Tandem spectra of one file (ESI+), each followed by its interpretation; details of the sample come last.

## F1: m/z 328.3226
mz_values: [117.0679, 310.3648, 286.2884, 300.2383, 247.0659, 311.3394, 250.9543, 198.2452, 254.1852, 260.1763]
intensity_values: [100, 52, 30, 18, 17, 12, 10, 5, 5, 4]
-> Tentative composition C20H42NO2+. Some main peaks are unassigned, so the spectrum may be mixed. It comes off at 451 s.

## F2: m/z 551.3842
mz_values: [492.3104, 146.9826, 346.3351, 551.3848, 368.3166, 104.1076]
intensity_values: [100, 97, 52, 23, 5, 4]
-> Tentative composition C32H52N2NaO4+. This ion alone may not settle the call. It comes off at 456 s.

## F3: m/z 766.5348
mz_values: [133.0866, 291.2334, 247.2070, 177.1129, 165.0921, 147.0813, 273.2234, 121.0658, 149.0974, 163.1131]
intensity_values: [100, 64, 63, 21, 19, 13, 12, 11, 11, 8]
assignment: ["C6H13O3+", "C19H31O2+", "C17H27O+", "C8H17O4+", "C10H13O2+", "C10H11O+", "C19H29O+", "C8H9O+", "C10H13O+", "C11H15O+"]
-> [M+NH4]+ of C39H72O13; a weak lead is CCCCCCCCCc1ccc(OCCOCCOCCOCCOCCOCCOCCOCCOCCOCCOCCOCCO)cc1 or something close to it. Likely class: Phenol ethers. It comes off at 392 s.
Ranked candidates for C39H72O13 [M+NH4]+: CCCCCCCCCc1ccc(OCCOCCOCCOCCOCCOCCOCCOCCOCCOCCOCCOCCO)cc1, p=0.36; CCC(C)CCC(CC)c1ccc(OCCOCCOCCOCCOCCOCCOCCOCCOCCOCCOCCOCCO)cc1, p=0.04; CCCCCCC(C)(C)c1ccc(OCCOCCOCCOCCOCCOCCOCCOCCOCCOCCOCCOCCO)cc1, p=0.03; not listed, p=0.57

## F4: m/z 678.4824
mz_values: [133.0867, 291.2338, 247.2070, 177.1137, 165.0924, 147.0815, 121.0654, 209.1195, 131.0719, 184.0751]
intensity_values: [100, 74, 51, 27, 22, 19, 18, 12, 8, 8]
assignment: ["C6H13O3+", "C19H31O2+", "C17H27O+", "C8H17O4+", "C10H13O2+", "C10H11O+", "C8H9O+", null, "C6H11O3+", null]
-> [M+NH4]+ of C35H64O11; a weak lead is CCCCCCCCCc1ccc(OCCOCCOCCOCCOCCOCCOCCOCCOCCOCCO)cc1 or something close to it. Likely class: Phenol ethers. It comes off at 414 s.
Ranked candidates for C35H64O11 [M+NH4]+: CCCCCCCCCc1ccc(OCCOCCOCCOCCOCCOCCOCCOCCOCCOCCO)cc1, p=0.34; CC(C)CC(C)CC(C)c1ccc(OCCOCCOCCOCCOCCOCCOCCOCCOCCOCCO)cc1, p=0.06; CCC(C)CCC(CC)c1ccc(OCCOCCOCCOCCOCCOCCOCCOCCOCCOCCO)cc1, p=0.06; CCCCCCC(C)(C)c1ccc(OCCOCCOCCOCCOCCOCCOCCOCCOCCOCCO)cc1, p=0.04; CC(C)CCCCCCc1ccc(OCCOCCOCCOCCOCCOCCOCCOCCOCCOCCO)cc1, p=0.03; not listed, p=0.47

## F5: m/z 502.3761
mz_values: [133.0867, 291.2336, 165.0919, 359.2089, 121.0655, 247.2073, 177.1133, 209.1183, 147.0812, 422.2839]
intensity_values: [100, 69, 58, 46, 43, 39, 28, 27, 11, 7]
assignment: [null, null, "C10H13O2+", "C18H31O7+", "C8H9O+", "C17H27O+", null, "C12H17O3+", "C10H11O+", null]
-> [M+NH4]+ of C27H48O7; a weak lead is CCCCCCCCCc1ccc(OCCOCCOCCOCCOCCOCCO)cc1 or something close to it. Likely class: Benzene and substituted derivatives. It comes off at 430 s.
Ranked candidates for C27H48O7 [M+NH4]+: CCCCCCCCCc1ccc(OCCOCCOCCOCCOCCOCCO)cc1, p=0.37; CCCCCCC(C)(C)c1ccc(OCCOCCOCCOCCOCCOCCO)cc1, p=0.29; CCC(C)CCC(CC)c1ccc(OCCOCCOCCOCCOCCOCCO)cc1, p=0.04; not listed, p=0.30

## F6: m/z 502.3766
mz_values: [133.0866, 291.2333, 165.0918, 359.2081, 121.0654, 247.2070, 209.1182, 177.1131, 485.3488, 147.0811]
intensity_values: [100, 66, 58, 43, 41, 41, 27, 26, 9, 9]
assignment: [null, null, "C10H13O2+", "C18H31O7+", "C8H9O+", "C17H27O+", "C12H17O3+", null, "C27H49O7+", "C10H11O+"]
-> [M+NH4]+ of C27H48O7; a weak lead is CCCCCCCCCc1ccc(OCCOCCOCCOCCOCCOCCO)cc1 or something close to it. Likely class: Benzene and substituted derivatives. It comes off at 421 s.
Ranked candidates for C27H48O7 [M+NH4]+: CCCCCCCCCc1ccc(OCCOCCOCCOCCOCCOCCO)cc1, p=0.37; CCCCCCC(C)(C)c1ccc(OCCOCCOCCOCCOCCOCCO)cc1, p=0.29; CCC(C)CCC(CC)c1ccc(OCCOCCOCCOCCOCCOCCO)cc1, p=0.04; not listed, p=0.30

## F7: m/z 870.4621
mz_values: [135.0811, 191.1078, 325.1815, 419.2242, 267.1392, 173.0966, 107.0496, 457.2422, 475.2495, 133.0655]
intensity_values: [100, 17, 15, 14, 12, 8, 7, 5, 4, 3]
assignment: ["C9H11O+", "C12H15O2+", "C21H25O3+", "C27H31O4+", "C18H19O2+", "C12H13O+", "C7H7O+", null, "C30H35O5+", null]
-> Likely formula C54H60O9 ([M+NH4]+, ion C54H64NO9+). It comes off at 415 s.
Ranked candidates for C54H60O9 [M+NH4]+: CC(C)(c1ccc(O)cc1)c1ccc(OCC(O)COc2ccc(C(C)(C)c3ccc(OCC(O)COc4ccc(C(C)(C)c5ccc(OCC6CO6)cc5)cc4)cc3)cc2)cc1 (in silico), p=0.20; CC1(C)c2ccc(cc2)OCC(O)COc2ccc(cc2)C(C)(C)c2ccc(cc2)OCC(O)COc2ccc(cc2)C(C)(C)c2ccc(cc2)OCC(O)COc2ccc1cc2, p=0.04; not listed, p=0.76

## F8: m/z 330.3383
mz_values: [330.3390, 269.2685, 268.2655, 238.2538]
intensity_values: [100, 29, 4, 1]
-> Ion formula C20H44NO2+; adduct and structure open. A better scan would help confirm this. It comes off at 457 s.

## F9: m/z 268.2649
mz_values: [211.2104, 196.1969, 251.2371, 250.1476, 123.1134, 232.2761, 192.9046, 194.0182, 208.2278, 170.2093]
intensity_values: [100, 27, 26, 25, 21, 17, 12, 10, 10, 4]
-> Tentative composition C17H34NO+. A better scan would help confirm this. Some main peaks are unassigned, so the spectrum may be mixed. It comes off at 438 s.

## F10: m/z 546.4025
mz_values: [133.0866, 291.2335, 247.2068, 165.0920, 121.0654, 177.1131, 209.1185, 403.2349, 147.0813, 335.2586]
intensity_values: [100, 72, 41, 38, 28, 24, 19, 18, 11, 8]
assignment: [null, "C19H31O2+", "C17H27O+", "C10H13O2+", "C8H9O+", null, "C12H17O3+", "C20H35O8+", "C10H11O+", null]
-> [M+NH4]+ of C29H52O8; a weak lead is CCCCCCCCCc1ccc(OCCOCCOCCOCCOCCOCCOCCO)cc1 or something close to it. It comes off at 404 s.
Ranked candidates for C29H52O8 [M+NH4]+: CCCCCCCCCc1ccc(OCCOCCOCCOCCOCCOCCOCCO)cc1, p=0.21; CCCCCCC(C)(C)c1ccc(OCCOCCOCCOCCOCCOCCOCCO)cc1, p=0.17; not listed, p=0.62

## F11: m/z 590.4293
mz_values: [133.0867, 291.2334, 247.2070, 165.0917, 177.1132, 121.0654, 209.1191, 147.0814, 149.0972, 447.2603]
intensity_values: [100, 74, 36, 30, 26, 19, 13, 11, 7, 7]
assignment: [null, "C19H31O2+", "C17H27O+", "C10H13O2+", null, "C8H9O+", "C12H17O3+", "C10H11O+", "C10H13O+", "C22H39O9+"]
-> [M+NH4]+ of C31H56O9; a weak lead is CCCCCCCCCc1ccc(OCCOCCOCCOCCOCCOCCOCCOCCO)cc1 or something close to it. It comes off at 427 s.
Ranked candidates for C31H56O9 [M+NH4]+: CCCCCCCCCc1ccc(OCCOCCOCCOCCOCCOCCOCCOCCO)cc1, p=0.32; CCCCCCC(C)(C)c1ccc(OCCOCCOCCOCCOCCOCCOCCOCCO)cc1, p=0.06; CCC(C)CCC(CC)c1ccc(OCCOCCOCCOCCOCCOCCOCCOCCO)cc1, p=0.04; CCCCC(CCCC)c1ccc(OCCOCCOCCOCCOCCOCCOCCOCCO)cc1, p=0.04; CCCCCC(C)(CC)c1ccc(OCCOCCOCCOCCOCCOCCOCCOCCO)cc1, p=0.03; not listed, p=0.51

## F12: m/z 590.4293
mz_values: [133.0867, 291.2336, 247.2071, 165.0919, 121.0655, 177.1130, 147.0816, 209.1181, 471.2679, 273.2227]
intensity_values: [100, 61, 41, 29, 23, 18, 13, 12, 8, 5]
assignment: [null, "C19H31O2+", "C17H27O+", "C10H13O2+", "C8H9O+", null, "C10H11O+", "C12H17O3+", null, "C19H29O+"]
-> [M+NH4]+ of C31H56O9; a weak lead is CCCCCCCCCc1ccc(OCCOCCOCCOCCOCCOCCOCCOCCO)cc1 or something close to it. It comes off at 418 s.
Ranked candidates for C31H56O9 [M+NH4]+: CCCCCCCCCc1ccc(OCCOCCOCCOCCOCCOCCOCCOCCO)cc1, p=0.29; CCC(C)CCC(CC)c1ccc(OCCOCCOCCOCCOCCOCCOCCOCCO)cc1, p=0.04; CCCCCCC(C)(C)c1ccc(OCCOCCOCCOCCOCCOCCOCCOCCO)cc1, p=0.04; CCCCC(CCCC)c1ccc(OCCOCCOCCOCCOCCOCCOCCOCCO)cc1, p=0.03; not listed, p=0.60

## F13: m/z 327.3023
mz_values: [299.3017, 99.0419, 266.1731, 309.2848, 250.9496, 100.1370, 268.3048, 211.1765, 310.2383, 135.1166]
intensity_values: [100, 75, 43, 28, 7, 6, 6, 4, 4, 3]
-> Tentative composition C19H39N2O2+. A better scan would help confirm this. Some main peaks are unassigned, so the spectrum may be mixed. It comes off at 429 s.

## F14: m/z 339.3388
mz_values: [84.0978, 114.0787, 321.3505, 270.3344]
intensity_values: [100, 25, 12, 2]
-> Tentative composition C21H43N2O+. A better scan would help confirm this. Some main peaks are unassigned, so the spectrum may be mixed. It comes off at 420 s.

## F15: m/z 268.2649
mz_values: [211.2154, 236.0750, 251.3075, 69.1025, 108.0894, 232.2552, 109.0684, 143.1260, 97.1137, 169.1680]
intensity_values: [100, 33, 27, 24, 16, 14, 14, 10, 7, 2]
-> Tentative composition C17H34NO+. A better scan would help confirm this. Some main peaks are unassigned, so the spectrum may be mixed. It comes off at 394 s.

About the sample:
Organism or sample type: Homo sapiens
Instrument: LTQ Orbitrap Velos
Time: 48 h
Strain: HEK293T
Treatment: viral protein NSP11 plasmid
Material: cells
Title: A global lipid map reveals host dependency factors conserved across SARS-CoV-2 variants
